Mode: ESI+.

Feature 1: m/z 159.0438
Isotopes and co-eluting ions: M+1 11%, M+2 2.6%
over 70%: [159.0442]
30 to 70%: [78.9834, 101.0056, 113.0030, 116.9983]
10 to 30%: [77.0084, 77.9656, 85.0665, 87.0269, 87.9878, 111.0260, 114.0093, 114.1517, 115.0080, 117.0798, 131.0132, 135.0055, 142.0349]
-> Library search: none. No confident formula. Mass differences fit C2H4 to 131.0132, C2H6O to 113.0030. tR 8.2 min. Energy setting: 15.

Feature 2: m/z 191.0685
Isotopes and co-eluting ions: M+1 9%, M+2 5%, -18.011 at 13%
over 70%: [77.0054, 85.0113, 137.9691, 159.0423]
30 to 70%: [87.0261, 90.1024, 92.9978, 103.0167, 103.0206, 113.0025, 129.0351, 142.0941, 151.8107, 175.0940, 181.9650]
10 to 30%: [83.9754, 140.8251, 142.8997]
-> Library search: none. No confident formula. Mass differences fit CH4O to 159.0423. tR 7.3 min. Energy setting: 15.

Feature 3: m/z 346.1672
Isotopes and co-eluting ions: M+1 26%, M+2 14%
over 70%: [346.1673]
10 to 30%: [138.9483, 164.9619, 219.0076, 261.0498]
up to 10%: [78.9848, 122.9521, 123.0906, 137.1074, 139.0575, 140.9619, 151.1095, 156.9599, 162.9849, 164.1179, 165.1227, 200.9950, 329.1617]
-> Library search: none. No confident formula. tR 7.3 min. Energy setting: 15.

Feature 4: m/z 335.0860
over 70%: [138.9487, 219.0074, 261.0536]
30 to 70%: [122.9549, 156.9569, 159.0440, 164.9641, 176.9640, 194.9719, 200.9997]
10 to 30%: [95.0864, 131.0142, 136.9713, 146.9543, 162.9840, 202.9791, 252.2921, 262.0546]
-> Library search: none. No confident formula. tR 7.5 min. Energy setting: 15.

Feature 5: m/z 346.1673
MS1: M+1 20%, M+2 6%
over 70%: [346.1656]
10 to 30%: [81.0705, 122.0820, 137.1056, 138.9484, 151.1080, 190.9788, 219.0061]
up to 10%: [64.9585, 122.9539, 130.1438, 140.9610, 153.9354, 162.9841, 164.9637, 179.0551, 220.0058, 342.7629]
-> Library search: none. No confident formula. tR 7.8 min. Energy setting: 15.

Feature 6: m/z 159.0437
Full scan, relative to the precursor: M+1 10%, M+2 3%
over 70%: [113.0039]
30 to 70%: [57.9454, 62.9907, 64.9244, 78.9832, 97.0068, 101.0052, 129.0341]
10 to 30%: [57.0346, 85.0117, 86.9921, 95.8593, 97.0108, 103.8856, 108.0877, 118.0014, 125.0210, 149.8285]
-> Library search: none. No confident formula. Mass differences fit CH2O to 129.0341. tR 7.5 min. Energy setting: 15.

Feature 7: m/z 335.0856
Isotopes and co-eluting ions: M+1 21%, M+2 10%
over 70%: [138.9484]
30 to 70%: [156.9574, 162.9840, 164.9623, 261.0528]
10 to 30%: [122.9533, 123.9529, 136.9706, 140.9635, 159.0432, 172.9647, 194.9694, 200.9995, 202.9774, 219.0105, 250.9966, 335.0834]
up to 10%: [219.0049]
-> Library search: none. No confident formula. tR 8.0 min. Energy setting: 15.

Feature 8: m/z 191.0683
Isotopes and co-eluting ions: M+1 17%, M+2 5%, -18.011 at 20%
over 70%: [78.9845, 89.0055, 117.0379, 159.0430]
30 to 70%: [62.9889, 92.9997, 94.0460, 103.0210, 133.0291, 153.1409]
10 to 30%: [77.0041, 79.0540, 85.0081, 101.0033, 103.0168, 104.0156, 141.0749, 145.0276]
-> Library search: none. No confident formula. Mass differences fit CH4O to 159.0430, C2H6O to 145.0276. tR 7.1 min. Energy setting: 15.

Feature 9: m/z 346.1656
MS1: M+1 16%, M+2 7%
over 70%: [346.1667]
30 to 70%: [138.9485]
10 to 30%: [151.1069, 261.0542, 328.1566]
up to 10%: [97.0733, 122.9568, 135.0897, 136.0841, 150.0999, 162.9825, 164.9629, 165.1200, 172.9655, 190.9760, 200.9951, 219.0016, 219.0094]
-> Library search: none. No confident formula. Mass differences fit H2O to 328.1566. tR 7.7 min. Energy setting: 15.

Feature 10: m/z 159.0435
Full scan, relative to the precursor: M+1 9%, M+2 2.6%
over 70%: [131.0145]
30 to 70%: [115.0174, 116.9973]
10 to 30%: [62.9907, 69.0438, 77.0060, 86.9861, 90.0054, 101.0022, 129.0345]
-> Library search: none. No confident formula. Mass differences fit C3H6 to 116.9973. tR 7.7 min. Energy setting: 15.

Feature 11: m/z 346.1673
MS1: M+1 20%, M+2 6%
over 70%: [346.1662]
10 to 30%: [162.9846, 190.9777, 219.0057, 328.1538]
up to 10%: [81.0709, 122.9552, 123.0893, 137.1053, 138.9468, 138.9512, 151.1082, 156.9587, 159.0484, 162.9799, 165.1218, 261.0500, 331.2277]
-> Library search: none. No confident formula. Mass differences fit H2O to 328.1538. tR 7.8 min. Energy setting: 15.

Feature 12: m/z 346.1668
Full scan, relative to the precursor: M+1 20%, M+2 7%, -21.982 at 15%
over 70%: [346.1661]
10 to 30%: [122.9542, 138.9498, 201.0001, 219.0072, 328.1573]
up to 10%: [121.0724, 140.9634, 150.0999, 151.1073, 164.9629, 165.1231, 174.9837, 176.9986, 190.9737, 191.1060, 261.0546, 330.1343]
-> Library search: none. No confident formula. Mass differences fit H2O to 328.1573. tR 8.2 min. Energy setting: 15.

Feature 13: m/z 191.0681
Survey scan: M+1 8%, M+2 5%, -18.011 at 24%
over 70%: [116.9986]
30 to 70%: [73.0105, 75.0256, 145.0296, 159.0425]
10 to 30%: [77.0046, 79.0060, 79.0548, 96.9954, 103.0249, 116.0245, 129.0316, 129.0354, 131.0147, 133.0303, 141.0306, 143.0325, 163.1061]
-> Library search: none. No confident formula. Mass differences fit CH4O to 159.0425. tR 8.0 min. Energy setting: 15.

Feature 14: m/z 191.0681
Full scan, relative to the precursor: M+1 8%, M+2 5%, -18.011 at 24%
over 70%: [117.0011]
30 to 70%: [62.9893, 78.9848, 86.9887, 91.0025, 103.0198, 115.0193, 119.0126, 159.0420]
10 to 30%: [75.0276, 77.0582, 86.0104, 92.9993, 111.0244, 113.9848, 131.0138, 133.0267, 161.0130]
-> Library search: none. No confident formula. Mass differences fit CH4O to 159.0420. tR 8.0 min. Energy setting: 15.

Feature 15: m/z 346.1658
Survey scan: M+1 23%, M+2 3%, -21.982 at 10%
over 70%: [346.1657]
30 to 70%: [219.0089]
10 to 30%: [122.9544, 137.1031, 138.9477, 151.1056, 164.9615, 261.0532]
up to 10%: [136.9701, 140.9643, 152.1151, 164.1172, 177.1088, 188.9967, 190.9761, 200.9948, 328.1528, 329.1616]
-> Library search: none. No confident formula. Mass differences fit H2O to 328.1528. tR 7.5 min. Energy setting: 15.

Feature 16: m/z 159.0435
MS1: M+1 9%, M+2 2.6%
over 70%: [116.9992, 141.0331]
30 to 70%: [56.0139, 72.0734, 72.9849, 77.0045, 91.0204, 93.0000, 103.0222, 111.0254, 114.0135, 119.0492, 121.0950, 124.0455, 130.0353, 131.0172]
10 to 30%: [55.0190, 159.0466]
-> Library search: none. No confident formula. Mass differences fit H2O to 141.0331. tR 7.7 min. Energy setting: 15.

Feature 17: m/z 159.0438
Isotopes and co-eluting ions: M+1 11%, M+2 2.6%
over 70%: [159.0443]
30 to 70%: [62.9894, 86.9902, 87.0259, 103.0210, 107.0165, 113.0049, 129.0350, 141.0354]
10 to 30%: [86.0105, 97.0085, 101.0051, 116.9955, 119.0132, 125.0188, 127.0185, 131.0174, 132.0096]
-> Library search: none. No confident formula. Mass differences fit CH4O to 127.0185, C3H6 to 116.9955. tR 8.2 min. Energy setting: 15.

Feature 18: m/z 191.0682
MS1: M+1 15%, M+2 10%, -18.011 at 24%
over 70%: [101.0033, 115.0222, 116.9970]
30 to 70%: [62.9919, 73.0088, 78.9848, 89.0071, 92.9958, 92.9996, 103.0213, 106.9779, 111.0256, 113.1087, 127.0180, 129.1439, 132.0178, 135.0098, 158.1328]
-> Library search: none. No confident formula. tR 7.5 min. Energy setting: 15.

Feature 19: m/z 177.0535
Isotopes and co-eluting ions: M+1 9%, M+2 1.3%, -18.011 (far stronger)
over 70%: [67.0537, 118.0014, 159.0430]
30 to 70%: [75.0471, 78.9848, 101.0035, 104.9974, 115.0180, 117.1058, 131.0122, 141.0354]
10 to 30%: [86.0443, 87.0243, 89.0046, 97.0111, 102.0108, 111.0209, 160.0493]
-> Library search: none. No confident formula. Mass differences fit H2O to 159.0430, C2H6O to 131.0122. tR 8.1 min. Energy setting: 15.

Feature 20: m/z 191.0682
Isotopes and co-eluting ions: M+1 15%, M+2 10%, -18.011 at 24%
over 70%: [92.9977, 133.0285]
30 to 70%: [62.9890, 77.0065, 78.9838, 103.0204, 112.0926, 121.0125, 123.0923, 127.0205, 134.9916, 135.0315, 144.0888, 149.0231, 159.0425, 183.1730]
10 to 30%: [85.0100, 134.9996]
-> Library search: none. No confident formula. Mass differences fit CH4O to 159.0425. tR 7.5 min. Energy setting: 15.

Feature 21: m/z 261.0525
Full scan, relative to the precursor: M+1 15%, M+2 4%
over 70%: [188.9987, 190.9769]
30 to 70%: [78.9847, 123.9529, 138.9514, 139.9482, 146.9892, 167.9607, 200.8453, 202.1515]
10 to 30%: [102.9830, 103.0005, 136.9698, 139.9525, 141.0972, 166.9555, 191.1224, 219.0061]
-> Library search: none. No confident formula. Mass differences fit C3H6 to 219.0061. tR 7.2 min. Energy setting: 15.

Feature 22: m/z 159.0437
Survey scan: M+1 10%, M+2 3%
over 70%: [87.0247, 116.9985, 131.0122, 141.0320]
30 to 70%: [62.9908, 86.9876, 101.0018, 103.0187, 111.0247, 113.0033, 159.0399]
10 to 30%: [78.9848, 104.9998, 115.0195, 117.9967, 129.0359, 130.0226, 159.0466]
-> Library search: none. No confident formula. Mass differences fit H2O to 141.0320, C2H4 to 131.0122. tR 7.5 min. Energy setting: 15.

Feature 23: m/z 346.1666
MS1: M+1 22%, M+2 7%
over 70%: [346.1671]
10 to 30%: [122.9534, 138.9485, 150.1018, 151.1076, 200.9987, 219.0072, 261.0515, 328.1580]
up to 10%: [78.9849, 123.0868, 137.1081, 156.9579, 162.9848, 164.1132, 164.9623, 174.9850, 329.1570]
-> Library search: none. No confident formula. Mass differences fit H2O to 328.1580. tR 8.0 min. Energy setting: 15.

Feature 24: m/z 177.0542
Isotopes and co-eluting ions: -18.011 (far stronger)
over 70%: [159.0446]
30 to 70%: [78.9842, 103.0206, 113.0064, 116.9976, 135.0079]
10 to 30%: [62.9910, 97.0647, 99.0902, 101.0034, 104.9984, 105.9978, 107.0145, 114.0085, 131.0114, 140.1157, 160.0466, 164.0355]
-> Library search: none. No confident formula. Mass differences fit H2O to 159.0446, C3H6 to 135.0079, C2H6O to 131.0114. tR 7.3 min. Energy setting: 15.

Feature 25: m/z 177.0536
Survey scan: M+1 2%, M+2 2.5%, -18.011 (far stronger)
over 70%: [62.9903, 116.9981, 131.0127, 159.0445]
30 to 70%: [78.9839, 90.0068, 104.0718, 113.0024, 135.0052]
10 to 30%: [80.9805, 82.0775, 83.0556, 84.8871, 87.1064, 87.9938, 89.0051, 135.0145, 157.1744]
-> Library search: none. No confident formula. Mass differences fit C3H6 to 135.0052, C2H6O to 131.0127. tR 7.9 min. Energy setting: 15.

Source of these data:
MS platform: Waters SYNAPT G2-S
